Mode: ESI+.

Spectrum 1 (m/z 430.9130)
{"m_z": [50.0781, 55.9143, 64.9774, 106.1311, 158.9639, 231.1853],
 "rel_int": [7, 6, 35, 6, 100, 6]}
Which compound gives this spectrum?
Reads as inorganic or metal-containing ion. Eluted at 248 s.

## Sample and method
Organism or sample type: Staphylococcus aureus
Instrument: Q Exactive Plus
Material: purified lipoprotein Lpl1 tryptic digest
Strain: SA113
Extract: trypsin digest in MeOH/H2O 1:1
Project: Staphylococcus aureus lipopeptides
Tags: Staphylococcus aureus, lipopeptides, septic arthritis
